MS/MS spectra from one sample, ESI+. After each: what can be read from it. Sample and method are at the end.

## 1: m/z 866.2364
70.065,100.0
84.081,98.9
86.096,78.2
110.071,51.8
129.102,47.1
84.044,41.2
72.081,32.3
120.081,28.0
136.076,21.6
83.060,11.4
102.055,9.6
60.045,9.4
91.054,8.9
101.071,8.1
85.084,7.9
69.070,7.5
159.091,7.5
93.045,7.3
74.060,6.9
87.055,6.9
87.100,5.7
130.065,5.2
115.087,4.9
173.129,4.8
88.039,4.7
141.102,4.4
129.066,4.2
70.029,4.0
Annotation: Low-mass fragments fit 159.091 C10H11N2+, 136.076 C8H10NO+, 130.065 C9H8N+, 129.102 C6H13N2O+, 120.081 C8H10N+, 110.071 C5H8N3+, 102.055 C4H8NO2+, 101.071 C4H9N2O+, 93.045 C5H5N2+, 91.054 C7H7+, 87.055 C3H7N2O+, 86.096 C5H12N+, 84.081 C5H10N+, 84.044 C4H6NO+, 83.060 C4H7N2+, 74.060 C3H8NO+, 72.081 C4H10N+, 70.065 C4H8N+, 69.070 C5H9+, 60.045 C2H6NO+. Observed at 362 s.

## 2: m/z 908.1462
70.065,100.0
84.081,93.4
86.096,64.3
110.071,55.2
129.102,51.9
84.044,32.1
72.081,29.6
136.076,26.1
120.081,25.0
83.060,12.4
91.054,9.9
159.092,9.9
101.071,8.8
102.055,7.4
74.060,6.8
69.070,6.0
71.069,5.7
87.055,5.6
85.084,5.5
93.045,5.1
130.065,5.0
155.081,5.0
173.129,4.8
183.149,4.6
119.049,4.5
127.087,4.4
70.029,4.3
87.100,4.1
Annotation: Low-mass fragments fit 159.092 C10H11N2+, 136.076 C8H10NO+, 130.065 C9H8N+, 129.102 C6H13N2O+, 120.081 C8H10N+, 110.071 C5H8N3+, 102.055 C4H8NO2+, 101.071 C4H9N2O+, 93.045 C5H5N2+, 91.054 C7H7+, 87.055 C3H7N2O+, 86.096 C5H12N+, 84.081 C5H10N+, 84.044 C4H6NO+, 83.060 C4H7N2+, 74.060 C3H8NO+, 72.081 C4H10N+, 70.065 C4H8N+, 69.070 C5H9+. Observed at 372 s.

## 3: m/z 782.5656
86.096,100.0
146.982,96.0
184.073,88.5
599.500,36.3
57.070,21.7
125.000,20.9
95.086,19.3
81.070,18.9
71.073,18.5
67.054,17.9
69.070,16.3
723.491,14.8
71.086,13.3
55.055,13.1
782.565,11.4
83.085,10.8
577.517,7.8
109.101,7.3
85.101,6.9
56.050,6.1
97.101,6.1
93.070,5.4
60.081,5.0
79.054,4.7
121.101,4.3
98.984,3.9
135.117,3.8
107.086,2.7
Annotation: Ion C42H82NNaO8P+, likely [M+Na]+ of C42H82NO8P; structure open. Class: Glycerophospholipids. Observed at 340 s.
Peaks:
55.055: C4H7+
56.050: C3H6N+
57.070: C4H9+
60.081: C3H10N+
67.054: C5H7+
69.070: C5H9+
71.086: C5H11+
79.054: C6H7+
81.070: C6H9+
83.085: C6H11+
85.101: C6H13+
86.096: C5H12N+
93.070: C7H9+
95.086: C7H11+
97.101: C7H13+
109.101: C8H13+
121.101: C9H13+
146.982: C2H5NaO4P+
599.500: C37H68NaO4+
723.491: C39H73NaO8P+ loss of C3H9N
782.565: C42H82NNaO8P+ precursor

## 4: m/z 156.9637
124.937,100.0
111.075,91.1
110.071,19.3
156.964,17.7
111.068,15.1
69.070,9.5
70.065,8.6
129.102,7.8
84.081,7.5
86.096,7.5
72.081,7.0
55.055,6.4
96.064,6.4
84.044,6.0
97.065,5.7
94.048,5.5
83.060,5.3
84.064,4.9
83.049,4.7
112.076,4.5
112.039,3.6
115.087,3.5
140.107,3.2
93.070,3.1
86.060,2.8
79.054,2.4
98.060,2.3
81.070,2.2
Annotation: Mass differences fit CH4O to 124.937. Observed at 30 s.

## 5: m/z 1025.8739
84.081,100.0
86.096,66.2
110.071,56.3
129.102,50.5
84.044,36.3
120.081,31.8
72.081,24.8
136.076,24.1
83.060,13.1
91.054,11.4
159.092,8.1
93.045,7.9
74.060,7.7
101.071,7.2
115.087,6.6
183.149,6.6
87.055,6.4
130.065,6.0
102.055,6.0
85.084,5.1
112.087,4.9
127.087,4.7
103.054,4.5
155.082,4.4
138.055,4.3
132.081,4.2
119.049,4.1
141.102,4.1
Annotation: Low-mass fragments fit 159.092 C10H11N2+, 136.076 C8H10NO+, 130.065 C9H8N+, 129.102 C6H13N2O+, 120.081 C8H10N+, 115.087 C5H11N2O+, 110.071 C5H8N3+, 102.055 C4H8NO2+, 101.071 C4H9N2O+, 93.045 C5H5N2+, 91.054 C7H7+, 87.055 C3H7N2O+, 86.096 C5H12N+, 84.081 C5H10N+, 84.044 C4H6NO+, 83.060 C4H7N2+, 74.060 C3H8NO+, 72.081 C4H10N+. Observed at 364 s.

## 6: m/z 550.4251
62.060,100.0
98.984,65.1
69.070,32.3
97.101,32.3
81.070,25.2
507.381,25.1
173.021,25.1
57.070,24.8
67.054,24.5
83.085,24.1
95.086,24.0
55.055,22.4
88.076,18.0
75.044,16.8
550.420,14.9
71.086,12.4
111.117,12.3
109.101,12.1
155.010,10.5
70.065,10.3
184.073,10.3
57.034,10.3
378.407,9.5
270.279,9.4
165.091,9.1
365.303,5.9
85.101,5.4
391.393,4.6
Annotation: A weak lead: LPE O-24:1, C29H60NO6P, [M+H]+. Observed at 215 s.
Peaks:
55.055: C4H7+
57.034: C3H5O+
57.070: C4H9+
62.060: C2H8NO+
67.054: C5H7+
69.070: C5H9+
70.065: C4H8N+
71.086: C5H11+
75.044: C3H7O2+
81.070: C6H9+
83.085: C6H11+
85.101: C6H13+
88.076: C4H10NO+
95.086: C7H11+
97.101: C7H13+
98.984: H4O4P+
109.101: C8H13+
111.117: C8H15+
155.010: C3H8O5P+
165.091: C10H13O2+
173.021: C3H10O6P+
184.073: C5H15NO4P+
270.279: C17H36NO+
391.393: C27H51O+
507.381: C27H56O6P+ loss of C2H5N
550.420: C29H61NO6P+ precursor

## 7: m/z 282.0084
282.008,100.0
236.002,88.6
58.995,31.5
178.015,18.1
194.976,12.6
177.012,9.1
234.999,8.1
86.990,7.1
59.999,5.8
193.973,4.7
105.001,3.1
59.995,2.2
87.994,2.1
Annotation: Reads as iron adduct ion (FeC13H10N2O2+). Observed at 166 s.

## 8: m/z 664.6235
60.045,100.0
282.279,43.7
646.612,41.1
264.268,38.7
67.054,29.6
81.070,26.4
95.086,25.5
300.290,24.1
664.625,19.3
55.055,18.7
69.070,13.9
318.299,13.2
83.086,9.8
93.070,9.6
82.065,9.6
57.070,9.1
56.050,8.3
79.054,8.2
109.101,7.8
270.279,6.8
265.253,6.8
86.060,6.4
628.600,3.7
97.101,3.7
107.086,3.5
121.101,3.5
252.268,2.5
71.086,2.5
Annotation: Likely the lipid Cer 42:2;O3 (C42H81NO4, [M+H]+). Observed at 283 s.
Peaks:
55.055: C4H7+
56.050: C3H6N+
57.070: C4H9+
60.045: C2H6NO+
67.054: C5H7+
69.070: C5H9+
79.054: C6H7+
81.070: C6H9+
82.065: C5H8N+
83.086: C6H11+
86.060: C4H8NO+
93.070: C7H9+
95.086: C7H11+
109.101: C8H13+
264.268: C18H34N+
265.253: C18H33O+
270.279: C17H36NO+
282.279: C18H36NO+
300.290: C18H38NO2+
318.299: C18H40NO3+
646.612: C42H80NO3+ loss of H2O
664.625: C42H82NO4+ precursor

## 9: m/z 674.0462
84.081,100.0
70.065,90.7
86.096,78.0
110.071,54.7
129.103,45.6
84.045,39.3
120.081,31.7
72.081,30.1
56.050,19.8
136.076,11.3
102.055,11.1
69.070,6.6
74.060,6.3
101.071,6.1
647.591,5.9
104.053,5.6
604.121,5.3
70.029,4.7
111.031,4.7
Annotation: Low-mass fragments fit 136.076 C8H10NO+, 129.103 C6H13N2O+, 120.081 C8H10N+, 110.071 C5H8N3+, 102.055 C4H8NO2+, 101.071 C4H9N2O+, 86.096 C5H12N+, 84.081 C5H10N+, 84.045 C4H6NO+, 74.060 C3H8NO+, 72.081 C4H10N+, 70.065 C4H8N+, 69.070 C5H9+, 56.050 C3H6N+. Observed at 371 s.

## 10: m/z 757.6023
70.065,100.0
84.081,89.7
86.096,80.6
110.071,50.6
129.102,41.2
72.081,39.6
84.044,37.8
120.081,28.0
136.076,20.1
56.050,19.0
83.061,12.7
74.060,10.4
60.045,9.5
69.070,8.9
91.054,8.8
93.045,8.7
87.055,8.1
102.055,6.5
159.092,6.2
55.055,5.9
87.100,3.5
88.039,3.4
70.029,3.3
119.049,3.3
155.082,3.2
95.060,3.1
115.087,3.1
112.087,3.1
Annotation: Low-mass fragments fit 159.092 C10H11N2+, 136.076 C8H10NO+, 129.102 C6H13N2O+, 120.081 C8H10N+, 110.071 C5H8N3+, 102.055 C4H8NO2+, 93.045 C5H5N2+, 91.054 C7H7+, 87.055 C3H7N2O+, 86.096 C5H12N+, 84.081 C5H10N+, 84.044 C4H6NO+, 83.061 C4H7N2+, 74.060 C3H8NO+, 72.081 C4H10N+, 70.065 C4H8N+, 69.070 C5H9+, 60.045 C2H6NO+, 56.050 C3H6N+, 55.055 C4H7+. Observed at 363 s.

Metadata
Organism: Mus musculus
Mass spectrometer: Q Exactive
Run details: time: 12 days post infection; treatment: Trypanosoma cruzi infection; material: small intestine tissue; method: C8 reverse phase, positive mode, Q Exactive ddMS2; setting: ileum; distance from anus: 10 cm; health: Chagas disease
Data set: Mice GIMap Small-Intestine Positive
Accession: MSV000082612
